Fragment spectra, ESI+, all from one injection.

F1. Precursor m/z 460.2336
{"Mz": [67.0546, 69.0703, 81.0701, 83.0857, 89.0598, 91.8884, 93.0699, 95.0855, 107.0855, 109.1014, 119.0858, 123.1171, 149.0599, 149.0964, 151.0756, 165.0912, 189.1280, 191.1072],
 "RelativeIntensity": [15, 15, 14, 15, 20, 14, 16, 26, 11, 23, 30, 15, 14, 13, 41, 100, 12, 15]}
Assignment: C25H34NO7+; most likely C25H30O7 as [M+NH4]+. No structure assigned. Estimated probability 0.74. Observed at 5.3 min.
Annotated peaks: 67.0546: C5H7+ | 69.0703: C5H9+ | 81.0701: C6H9+ | 83.0857: C6H11+ | 93.0699: C7H9+ | 95.0855: C7H11+ | 107.0855: C8H11+ | 109.1014: C8H13+ | 119.0858: C9H11+ | 123.1171: C9H15+ | 149.0599: C9H9O2+ | 149.0964: C10H13O+ | 151.0756: C9H11O2+ | 165.0912: C10H13O2+ | 189.1280: C13H17O+ | 191.1072: C12H15O2+

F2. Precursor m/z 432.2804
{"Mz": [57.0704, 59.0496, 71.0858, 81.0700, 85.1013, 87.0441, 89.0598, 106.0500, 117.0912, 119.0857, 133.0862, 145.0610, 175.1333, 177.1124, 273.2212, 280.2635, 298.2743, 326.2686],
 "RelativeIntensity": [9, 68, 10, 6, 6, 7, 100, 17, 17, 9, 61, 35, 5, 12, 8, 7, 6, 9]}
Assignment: [M+NH4]+ of C18H38O10, probably Nonaethylene glycol, OCCOCCOCCOCCOCCOCCOCCOCCOCCO. Estimated probability 0.81. Observed at 5.3 min.
Annotated peaks: 57.0704: C4H9+ | 59.0496: C3H7O+ | 71.0858: C5H11+ | 81.0700: C6H9+ | 85.1013: C6H13+ | 87.0441: C4H7O2+ | 89.0598: C4H9O2+ from *CCOCCO | 117.0912: C6H13O2+ | 119.0857: C9H11+ | 133.0862: C6H13O3+ from *CCOCCOCCO | 175.1333: C9H19O3+ | 177.1124: C8H17O4+ from *CCOCCOCCOCCO
Ranked candidates for C18H38O10 [M+NH4]+: Nonaethylene glycol, OCCOCCOCCOCCOCCOCCOCCOCCOCCO: 81% | something else: 19%

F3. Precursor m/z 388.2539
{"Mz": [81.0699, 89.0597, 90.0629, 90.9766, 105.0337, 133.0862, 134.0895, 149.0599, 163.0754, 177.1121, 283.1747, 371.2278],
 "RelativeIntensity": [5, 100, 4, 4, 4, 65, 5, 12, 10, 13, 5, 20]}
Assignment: Likely Octaethylene glycol, OCCOCCOCCOCCOCCOCCOCCOCCO or a close isomer (C16H34O9, [M+NH4]+). Estimated probability 0.89. Observed at 5.3 min.
Annotated peaks: 81.0699: C6H9+ | 89.0597: C4H9O2+ | 105.0337: C7H5O+ | 133.0862: C6H13O3+ | 149.0599: C9H9O2+ | 163.0754: C10H11O2+ | 177.1121: C8H17O4+ | 283.1747: C12H27O7+ (C4H11NO2 lost) | 371.2278: C16H35O9+ (NH3 lost)
Ranked candidates for C16H34O9 [M+NH4]+: Octaethylene glycol, OCCOCCOCCOCCOCCOCCOCCOCCO: 44% | something else: 56%

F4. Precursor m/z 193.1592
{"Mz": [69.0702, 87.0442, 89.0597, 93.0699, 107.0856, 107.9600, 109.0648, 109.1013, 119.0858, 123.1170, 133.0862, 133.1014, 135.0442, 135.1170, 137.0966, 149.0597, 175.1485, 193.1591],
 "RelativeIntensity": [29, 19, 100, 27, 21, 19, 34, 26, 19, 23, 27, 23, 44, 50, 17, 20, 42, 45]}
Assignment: C13H21O+; most likely C13H20O as [M+H]+. No structure assigned. Estimated probability 0.74. Observed at 5.4 min.
Annotated peaks: 69.0702: C5H9+ (C8H12O lost) | 93.0699: C7H9+ (C6H12O lost) | 107.0856: C8H11+ (C5H10O lost) | 109.0648: C7H9O+ (C6H12 lost) | 109.1013: C8H13+ (C5H8O lost) | 119.0858: C9H11+ (C4H10O lost) | 123.1170: C9H15+ (C4H6O lost) | 133.1014: C10H13+ (C3H8O lost) | 135.1170: C10H15+ (C3H6O lost) | 137.0966: C9H13O+ (C4H8 lost) | 175.1485: C13H19+ (H2O lost) | 193.1591: precursor
Ranked candidates for C13H20O [M+H]+: Ionone, CC(=O)C=CC1C(C)=CCCC1(C)C: 26% | pseudoionone, CC(=O)C=CC=C(C)CCC=C(C)C: 4% | something else: 70%

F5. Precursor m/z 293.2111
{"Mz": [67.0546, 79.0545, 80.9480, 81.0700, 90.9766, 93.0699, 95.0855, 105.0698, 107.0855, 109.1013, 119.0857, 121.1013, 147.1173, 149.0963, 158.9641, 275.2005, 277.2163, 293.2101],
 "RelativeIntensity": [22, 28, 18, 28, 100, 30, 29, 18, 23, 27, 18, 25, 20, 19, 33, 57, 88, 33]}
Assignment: The ion is C18H29O3+. Estimated probability 1.00. Observed at 5.4 min.
Annotated peaks: 67.0546: C5H7+ | 79.0545: C6H7+ | 81.0700: C6H9+ | 93.0699: C7H9+ | 95.0855: C7H11+ (C11H18O3 lost) | 105.0698: C8H9+ (C10H20O3 lost) | 107.0855: C8H11+ (C10H18O3 lost) | 109.1013: C8H13+ (C10H16O3 lost) | 119.0857: C9H11+ (C9H18O3 lost) | 121.1013: C9H13+ (C9H16O3 lost) | 147.1173: C11H15+ (C7H14O3 lost) | 149.0963: C10H13O+ (C8H16O2 lost) | 275.2005: C18H27O2+ (H2O lost) | 293.2101: precursor

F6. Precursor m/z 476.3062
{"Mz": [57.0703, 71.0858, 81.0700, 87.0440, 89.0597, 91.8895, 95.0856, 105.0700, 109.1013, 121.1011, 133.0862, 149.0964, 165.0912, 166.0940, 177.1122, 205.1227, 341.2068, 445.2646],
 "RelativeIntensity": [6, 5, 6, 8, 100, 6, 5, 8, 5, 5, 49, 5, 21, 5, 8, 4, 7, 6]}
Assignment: [M+NH4]+ of C20H42O11, probably decaethylene glycol, OCCOCCOCCOCCOCCOCCOCCOCCOCCOCCO. Class: Organooxygen compounds. Estimated probability 0.83. Observed at 5.4 min.
Annotated peaks: 57.0703: C4H9+ | 71.0858: C5H11+ | 81.0700: C6H9+ | 87.0440: C4H7O2+ | 89.0597: C4H9O2+ from *CCOCCO | 95.0856: C7H11+ | 105.0700: C8H9+ | 109.1013: C8H13+ | 121.1011: C9H13+ | 133.0862: C6H13O3+ from *CCOCCOCCO | 149.0964: C10H13O+ | 165.0912: C10H13O2+ | 177.1122: C8H17O4+ from *CCOCCOCCOCCO | 205.1227: C13H17O2+ | 445.2646: C19H41O11+ (CH5N lost)
Ranked candidates for C20H42O11 [M+NH4]+: decaethylene glycol, OCCOCCOCCOCCOCCOCCOCCOCCOCCOCCO: 83% | something else: 17%

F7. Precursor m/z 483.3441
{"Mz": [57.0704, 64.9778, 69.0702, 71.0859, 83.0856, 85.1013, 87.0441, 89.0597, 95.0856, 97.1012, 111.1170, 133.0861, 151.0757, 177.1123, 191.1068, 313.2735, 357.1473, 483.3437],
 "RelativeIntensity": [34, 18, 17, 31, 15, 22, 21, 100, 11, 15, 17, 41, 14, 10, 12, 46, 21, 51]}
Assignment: Best ion formula, uncertain: C29H48NaO4+. This spectrum alone may not be enough to confirm it. Estimated probability 0.56. Observed at 5.4 min.
Annotated peaks: 57.0704: C4H9+ | 69.0702: C5H9+ | 71.0859: C5H11+ | 83.0856: C6H11+ | 85.1013: C6H13+ | 87.0441: C4H7O2+ | 95.0856: C7H11+ | 97.1012: C7H13+ | 111.1170: C8H15+ | 151.0757: C9H11O2+ | 191.1068: C12H15O2+ | 313.2735: C19H37O3+ (C10H11NaO lost) | 483.3437: precursor

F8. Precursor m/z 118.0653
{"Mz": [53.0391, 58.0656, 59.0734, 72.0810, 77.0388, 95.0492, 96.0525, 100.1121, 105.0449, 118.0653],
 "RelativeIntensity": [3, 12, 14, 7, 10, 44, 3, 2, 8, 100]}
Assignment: The ion is C8H8N+. Observed at 5.6 min.

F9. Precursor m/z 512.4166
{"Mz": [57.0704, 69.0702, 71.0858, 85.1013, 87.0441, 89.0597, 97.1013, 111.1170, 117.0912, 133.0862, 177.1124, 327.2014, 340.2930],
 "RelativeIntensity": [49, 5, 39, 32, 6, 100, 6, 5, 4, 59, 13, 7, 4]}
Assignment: Tentatively Dodecylheptaglycol, CCCCCCCCCCCCOCCOCCOCCOCCOCCOCCOCCO or a related isomer (C26H54O8, [M+NH4]+). Class: Organooxygen compounds. Estimated probability 0.54. Observed at 5.7 min.
Annotated peaks: 57.0704: C4H9+ | 69.0702: C5H9+ | 71.0858: C5H11+ | 85.1013: C6H13+ | 87.0441: C4H7O2+ | 89.0597: C4H9O2+ | 97.1013: C7H13+ | 111.1170: C8H15+ | 117.0912: C6H13O2+ | 133.0862: C6H13O3+ | 177.1124: C8H17O4+ | 327.2014: C14H31O8+ (C12H27N lost)
Ranked candidates for C26H54O8 [M+NH4]+: Dodecylheptaglycol, CCCCCCCCCCCCOCCOCCOCCOCCOCCOCCOCCO: 54% | something else: 46%

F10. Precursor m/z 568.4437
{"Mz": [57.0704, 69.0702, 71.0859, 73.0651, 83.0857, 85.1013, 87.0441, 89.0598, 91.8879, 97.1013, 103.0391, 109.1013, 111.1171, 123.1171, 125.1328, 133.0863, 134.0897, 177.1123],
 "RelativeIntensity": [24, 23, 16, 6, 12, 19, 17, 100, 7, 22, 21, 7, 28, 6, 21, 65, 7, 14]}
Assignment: Best ion formula, uncertain: C29H62NO9+. Estimated probability 0.68. Observed at 5.7 min.
Annotated peaks: 57.0704: C4H9+ | 69.0702: C5H9+ | 71.0859: C5H11+ | 73.0651: C4H9O+ | 83.0857: C6H11+ | 85.1013: C6H13+ | 87.0441: C4H7O2+ | 89.0598: C4H9O2+ | 97.1013: C7H13+ | 103.0391: C4H7O3+ | 109.1013: C8H13+ | 111.1171: C8H15+ | 123.1171: C9H15+ | 125.1328: C9H17+ | 133.0863: C6H13O3+ | 177.1123: C8H17O4+

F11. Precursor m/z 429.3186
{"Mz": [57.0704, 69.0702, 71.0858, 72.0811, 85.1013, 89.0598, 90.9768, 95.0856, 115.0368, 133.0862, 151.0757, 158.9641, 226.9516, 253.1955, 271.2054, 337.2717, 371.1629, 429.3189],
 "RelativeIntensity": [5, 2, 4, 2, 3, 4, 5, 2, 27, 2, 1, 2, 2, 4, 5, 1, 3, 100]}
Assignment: C22H46NaO6+; most likely C22H46O6 as [M+Na]+. No structure assigned. Estimated probability 0.85. Observed at 5.7 min.
Annotated peaks: 57.0704: C4H9+ | 69.0702: C5H9+ | 71.0858: C5H11+ | 85.1013: C6H13+ | 95.0856: C7H11+ | 115.0368: C3H8NaO3+ | 151.0757: C9H11O2+ | 337.2717: C19H38NaO3+ (C3H8O3 lost) | 429.3189: precursor

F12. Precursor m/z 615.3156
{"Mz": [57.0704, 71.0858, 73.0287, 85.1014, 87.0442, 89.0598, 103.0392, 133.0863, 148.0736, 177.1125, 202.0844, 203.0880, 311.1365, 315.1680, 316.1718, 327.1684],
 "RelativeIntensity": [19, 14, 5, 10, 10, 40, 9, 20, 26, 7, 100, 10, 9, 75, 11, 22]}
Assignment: C33H44N4NaO6+; most likely C33H44N4O6 as [M+Na]+. No structure assigned. Estimated probability 0.71. Observed at 5.8 min.
Annotated peaks: 57.0704: C4H9+ | 71.0858: C5H11+ | 73.0287: C3H5O2+ | 85.1014: C6H13+ | 87.0442: C4H7O2+ | 103.0392: C4H7O3+ | 148.0736: C7H11NNaO+ | 202.0844: C10H13NNaO2+ | 311.1365: C16H20N2NaO3+ | 315.1680: C16H24N2NaO3+ | 327.1684: C17H24N2NaO3+
Ranked candidates for C33H44N4O6 [M+Na]+: CCC1=C(C)C(Cc2[nH]c(Cc3[nH]c(CC4NC(=O)C(C)C4CC)c(C)c3CCC(=O)O)c(CCC(=O)O)c2C)=NC1=O: 12% | something else: 88%

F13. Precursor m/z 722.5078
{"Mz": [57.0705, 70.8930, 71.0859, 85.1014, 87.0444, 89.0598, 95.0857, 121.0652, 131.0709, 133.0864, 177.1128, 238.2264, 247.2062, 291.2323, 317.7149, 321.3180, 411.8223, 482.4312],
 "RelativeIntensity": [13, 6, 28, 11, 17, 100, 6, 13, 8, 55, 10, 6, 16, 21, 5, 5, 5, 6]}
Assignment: Tentatively CCCCCCCCCc1ccc(OCCOCCOCCOCCOCCOCCOCCOCCOCCOCCOCCO)cc1 or a related isomer (C37H68O12, [M+NH4]+). Class: Phenol ethers. Estimated probability 0.52. Observed at 5.8 min.
Annotated peaks: 57.0705: C4H9+ | 71.0859: C5H11+ | 85.1014: C6H13+ | 87.0444: C4H7O2+ | 89.0598: C4H9O2+ | 95.0857: C7H11+ | 121.0652: C8H9O+ | 131.0709: C6H11O3+ | 133.0864: C6H13O3+ | 177.1128: C8H17O4+ | 247.2062: C17H27O+ | 291.2323: C19H31O2+
Ranked candidates for C37H68O12 [M+NH4]+: CCCCCCCCCc1ccc(OCCOCCOCCOCCOCCOCCOCCOCCOCCOCCOCCO)cc1: 37% | CCCCCCC(C)(C)c1ccc(OCCOCCOCCOCCOCCOCCOCCOCCOCCOCCOCCO)cc1: 11% | CCC(C)CCC(CC)c1ccc(OCCOCCOCCOCCOCCOCCOCCOCCOCCOCCOCCO)cc1: 6% | something else: 46%

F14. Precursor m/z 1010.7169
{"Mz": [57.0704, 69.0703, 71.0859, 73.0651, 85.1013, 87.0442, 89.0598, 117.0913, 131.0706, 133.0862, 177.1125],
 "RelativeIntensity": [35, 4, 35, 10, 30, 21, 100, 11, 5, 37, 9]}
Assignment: C49H104NO19+; most likely C49H100O19 as [M+NH4]+. No structure assigned. Estimated probability 0.82. Observed at 5.8 min.
Annotated peaks: 57.0704: C4H9+ | 69.0703: C5H9+ | 71.0859: C5H11+ | 73.0651: C4H9O+ | 85.1013: C6H13+ | 87.0442: C4H7O2+ | 89.0598: C4H9O2+ | 117.0913: C6H13O2+ | 131.0706: C6H11O3+ | 133.0862: C6H13O3+ | 177.1125: C8H17O4+
Ranked candidates for C49H100O19 [M+NH4]+: CCCCCCCCCCCCCOCCOCCOCCOCCOCCOCCOCCOCCOCCOCCOCCOCCOCCOCCOCCOCCOCCOCCO: 18% | CC(C)CCCCCCCCCCOCCOCCOCCOCCOCCOCCOCCOCCOCCOCCOCCOCCOCCOCCOCCOCCOCCOCCO: 5% | something else: 77%

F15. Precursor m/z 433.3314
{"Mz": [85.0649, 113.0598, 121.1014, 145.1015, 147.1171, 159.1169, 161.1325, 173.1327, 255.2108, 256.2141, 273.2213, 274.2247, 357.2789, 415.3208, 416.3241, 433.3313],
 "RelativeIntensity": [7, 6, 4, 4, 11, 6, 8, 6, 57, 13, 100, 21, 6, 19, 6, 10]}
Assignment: Tentatively Barbourgenin, CC1C2C(CC3C4CCC5CC(O)CCC5(C)C4CCC32C)OC12CCC(CO)CO2 or a related isomer (C27H44O4, [M+H]+). Estimated probability 0.50. Observed at 5.8 min.
Annotated peaks: 85.0649: C5H9O+ | 113.0598: C6H9O2+ | 121.1014: C9H13+ | 145.1015: C11H13+ | 147.1171: C11H15+ | 159.1169: C12H15+ | 161.1325: C12H17+ | 173.1327: C13H17+ | 255.2108: C19H27+ (C8H18O4 lost) | 273.2213: C19H29O+ (C8H16O3 lost) | 357.2789: C24H37O2+ (C3H8O2 lost) | 415.3208: C27H43O3+ (H2O lost) | 433.3313: precursor

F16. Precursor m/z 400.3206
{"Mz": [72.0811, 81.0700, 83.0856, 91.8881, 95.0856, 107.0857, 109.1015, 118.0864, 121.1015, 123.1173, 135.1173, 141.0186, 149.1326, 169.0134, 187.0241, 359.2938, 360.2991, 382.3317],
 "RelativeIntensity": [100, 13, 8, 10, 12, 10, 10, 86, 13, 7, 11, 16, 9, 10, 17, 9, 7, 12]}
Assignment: Best ion formula, uncertain: C26H42NO2+. Estimated probability 0.59. Observed at 5.8 min.
Annotated peaks: 72.0811: C4H10N+ | 81.0700: C6H9+ | 83.0856: C6H11+ | 95.0856: C7H11+ | 107.0857: C8H11+ | 109.1015: C8H13+ | 118.0864: C5H12NO2+ | 121.1015: C9H13+ | 123.1173: C9H15+ | 135.1173: C10H15+ | 149.1326: C11H17+

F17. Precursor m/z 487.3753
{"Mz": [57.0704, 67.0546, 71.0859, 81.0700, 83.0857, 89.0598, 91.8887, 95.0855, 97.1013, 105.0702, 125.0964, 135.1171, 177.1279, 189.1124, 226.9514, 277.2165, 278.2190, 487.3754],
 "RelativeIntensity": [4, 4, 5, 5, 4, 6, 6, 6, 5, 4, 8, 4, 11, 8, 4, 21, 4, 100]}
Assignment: By mass alone: 135.1171 C10H15+, 125.0964 C8H13O+, 105.0702 C8H9+, 97.1013 C7H13+, 95.0855 C7H11+, 89.0598 C4H9O2+, 83.0857 C6H11+, 81.0700 C6H9+, 71.0859 C5H11+, 67.0546 C5H7+, 57.0704 C4H9+. Often a marker: 89.0598 (polyethylene glycol unit); isomers are possible. Observed at 5.8 min.

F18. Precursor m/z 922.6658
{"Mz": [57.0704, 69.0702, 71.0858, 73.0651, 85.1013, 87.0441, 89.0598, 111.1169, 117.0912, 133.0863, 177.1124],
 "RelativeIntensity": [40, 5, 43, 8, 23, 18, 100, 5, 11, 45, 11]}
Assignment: Tentatively CCCCCCCCCCCCCOCCOCCOCCOCCOCCOCCOCCOCCOCCOCCOCCOCCOCCOCCOCCOCCO or a related isomer (C45H92O17, [M+NH4]+). Estimated probability 0.51. Observed at 5.8 min.
Annotated peaks: 57.0704: C4H9+ | 69.0702: C5H9+ | 71.0858: C5H11+ | 73.0651: C4H9O+ | 85.1013: C6H13+ | 87.0441: C4H7O2+ | 89.0598: C4H9O2+ | 111.1169: C8H15+ | 117.0912: C6H13O2+ | 133.0863: C6H13O3+ | 177.1124: C8H17O4+
Ranked candidates for C45H92O17 [M+NH4]+: CCCCCCCCCCCCCOCCOCCOCCOCCOCCOCCOCCOCCOCCOCCOCCOCCOCCOCCOCCOCCO: 33% | CC(C)CCCCCCCCCCOCCOCCOCCOCCOCCOCCOCCOCCOCCOCCOCCOCCOCCOCCOCCOCCO: 9% | something else: 58%

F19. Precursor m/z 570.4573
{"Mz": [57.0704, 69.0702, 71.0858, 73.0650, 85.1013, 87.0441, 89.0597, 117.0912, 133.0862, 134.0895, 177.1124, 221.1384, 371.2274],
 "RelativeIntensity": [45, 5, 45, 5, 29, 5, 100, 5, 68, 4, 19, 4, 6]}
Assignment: Tentatively CCCCCCCCCCCCCOCCOCCOCCOCCOCCOCCOCCOCCO or a related isomer (C29H60O9, [M+NH4]+). Class: Organooxygen compounds. Estimated probability 0.52. Observed at 5.9 min.
Annotated peaks: 57.0704: C4H9+ | 69.0702: C5H9+ | 71.0858: C5H11+ | 73.0650: C4H9O+ | 85.1013: C6H13+ | 87.0441: C4H7O2+ | 89.0597: C4H9O2+ | 117.0912: C6H13O2+ | 133.0862: C6H13O3+ | 177.1124: C8H17O4+ | 221.1384: C10H21O5+ | 371.2274: C16H35O9+ (C13H29N lost)
Ranked candidates for C29H60O9 [M+NH4]+: CCCCCCCCCCCCCOCCOCCOCCOCCOCCOCCOCCOCCO: 41% | CC(C)CCCCCCCCCCOCCOCCOCCOCCOCCOCCOCCOCCO: 10% | something else: 49%

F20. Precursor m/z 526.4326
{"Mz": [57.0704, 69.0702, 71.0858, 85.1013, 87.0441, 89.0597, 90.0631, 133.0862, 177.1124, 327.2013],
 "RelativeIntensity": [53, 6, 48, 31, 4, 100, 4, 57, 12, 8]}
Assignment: Tentatively CCCCCCCCCCCCCOCCOCCOCCOCCOCCOCCOCCO or a related isomer (C27H56O8, [M+NH4]+). Class: Organooxygen compounds. Estimated probability 0.69. Observed at 5.9 min.
Annotated peaks: 57.0704: C4H9+ | 69.0702: C5H9+ | 71.0858: C5H11+ | 85.1013: C6H13+ | 87.0441: C4H7O2+ | 327.2013: C14H31O8+ (C13H29N lost)
Ranked candidates for C27H56O8 [M+NH4]+: CCCCCCCCCCCCCOCCOCCOCCOCCOCCOCCOCCO: 69% | CC(C)CCCCCCCCCCOCCOCCOCCOCCOCCOCCOCCO: 4% | something else: 27%

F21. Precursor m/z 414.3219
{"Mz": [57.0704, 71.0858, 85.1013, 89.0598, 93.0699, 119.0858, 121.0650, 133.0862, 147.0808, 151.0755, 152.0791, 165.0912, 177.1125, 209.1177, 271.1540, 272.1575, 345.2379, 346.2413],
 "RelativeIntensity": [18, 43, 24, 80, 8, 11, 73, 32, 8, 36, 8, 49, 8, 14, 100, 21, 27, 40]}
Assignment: Tentatively nonoxynol 4, CCCCCCCCCc1ccc(OCCOCCOCCOCCO)cc1 or a related isomer (C23H40O5, [M+NH4]+). Estimated probability 0.50. Observed at 5.9 min.
Annotated peaks: 57.0704: C4H9+ | 71.0858: C5H11+ | 85.1013: C6H13+ | 93.0699: C7H9+ | 119.0858: C9H11+ | 121.0650: C8H9O+ | 147.0808: C10H11O+ | 151.0755: C9H11O2+ | 165.0912: C10H13O2+ | 209.1177: C12H17O3+ | 271.1540: C14H23O5+ (C9H21N lost)
Ranked candidates for C23H40O5 [M+NH4]+: CCCCCCC(C)(C)c1ccc(OCCOCCOCCOCCO)cc1: 30% | nonoxynol 4, CCCCCCCCCc1ccc(OCCOCCOCCOCCO)cc1: 19% | something else: 51%

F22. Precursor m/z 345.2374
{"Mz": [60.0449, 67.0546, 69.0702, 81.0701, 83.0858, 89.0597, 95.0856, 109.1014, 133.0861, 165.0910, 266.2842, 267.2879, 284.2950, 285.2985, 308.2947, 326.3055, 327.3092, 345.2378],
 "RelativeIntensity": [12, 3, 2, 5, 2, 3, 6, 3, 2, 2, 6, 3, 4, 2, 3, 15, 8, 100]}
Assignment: By mass alone: 133.0861 C6H13O3+, 109.1014 C8H13+, 95.0856 C7H11+, 89.0597 C4H9O2+, 83.0858 C6H11+, 81.0701 C6H9+, 69.0702 C5H9+, 67.0546 C5H7+, 60.0449 C2H6NO+. Often a marker: 133.0861 (polyethylene glycol unit), 89.0597 (polyethylene glycol unit); isomers are possible. Observed at 6.0 min.

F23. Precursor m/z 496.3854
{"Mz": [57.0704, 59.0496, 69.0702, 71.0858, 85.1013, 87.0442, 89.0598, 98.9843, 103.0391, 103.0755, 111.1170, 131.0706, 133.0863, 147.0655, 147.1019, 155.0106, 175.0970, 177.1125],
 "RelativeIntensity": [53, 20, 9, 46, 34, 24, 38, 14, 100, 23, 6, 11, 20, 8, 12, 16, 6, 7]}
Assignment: Tentatively CCCCCCCCCCCCCOCCOCCOCCOCCOCCOCC(=O)O or a related isomer (C25H50O8, [M+NH4]+). Class: Carboxylic acids and derivatives. Estimated probability 0.59. Observed at 6.0 min.
Annotated peaks: 57.0704: C4H9+ | 59.0496: C3H7O+ | 69.0702: C5H9+ | 71.0858: C5H11+ | 85.1013: C6H13+ | 87.0442: C4H7O2+ | 89.0598: C4H9O2+ | 103.0391: C4H7O3+ | 103.0755: C5H11O2+ | 111.1170: C8H15+ | 131.0706: C6H11O3+ | 133.0863: C6H13O3+ | 147.0655: C6H11O4+ | 147.1019: C7H15O3+ | 175.0970: C8H15O4+ | 177.1125: C8H17O4+
Ranked candidates for C25H50O8 [M+NH4]+: CCCCCCCCCCCCCOCCOCCOCCOCCOCCOCC(=O)O: 59% | something else: 41%

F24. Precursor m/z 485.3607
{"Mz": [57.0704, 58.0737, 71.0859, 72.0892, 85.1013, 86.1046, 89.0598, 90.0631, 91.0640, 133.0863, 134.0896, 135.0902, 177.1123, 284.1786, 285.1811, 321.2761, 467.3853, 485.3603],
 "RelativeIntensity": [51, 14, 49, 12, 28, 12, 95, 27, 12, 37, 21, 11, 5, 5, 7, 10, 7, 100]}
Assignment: C29H50NaO4+; most likely C29H50O4 as [M+Na]+. No structure assigned. Another ion of the same compound would help confirm this. Estimated probability 0.88. Observed at 6.0 min.
Annotated peaks: 57.0704: C4H9+ | 71.0859: C5H11+ | 85.1013: C6H13+ | 321.2761: C19H38NaO2+ (C10H12O2 lost) | 485.3603: precursor

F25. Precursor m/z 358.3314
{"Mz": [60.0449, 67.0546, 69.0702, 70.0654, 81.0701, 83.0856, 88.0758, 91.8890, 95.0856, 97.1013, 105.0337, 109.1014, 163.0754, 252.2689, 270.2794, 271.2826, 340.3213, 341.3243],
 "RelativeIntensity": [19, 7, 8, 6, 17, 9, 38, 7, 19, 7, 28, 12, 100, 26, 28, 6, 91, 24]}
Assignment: The ion is C21H44NO3+. Estimated probability 0.97. Observed at 6.0 min.
Annotated peaks: 60.0449: C2H6NO+ | 67.0546: C5H7+ | 69.0702: C5H9+ | 70.0654: C4H8N+ | 81.0701: C6H9+ | 83.0856: C6H11+ | 88.0758: C4H10NO+ | 95.0856: C7H11+ | 97.1013: C7H13+ | 109.1014: C8H13+ | 252.2689: C17H34N+ (C4H10O3 lost) | 270.2794: C17H36NO+ (C4H8O2 lost) | 340.3213: C21H42NO2+ (H2O lost)

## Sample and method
Sample origin: Homo sapiens
Acquired on: Q Exactive
Study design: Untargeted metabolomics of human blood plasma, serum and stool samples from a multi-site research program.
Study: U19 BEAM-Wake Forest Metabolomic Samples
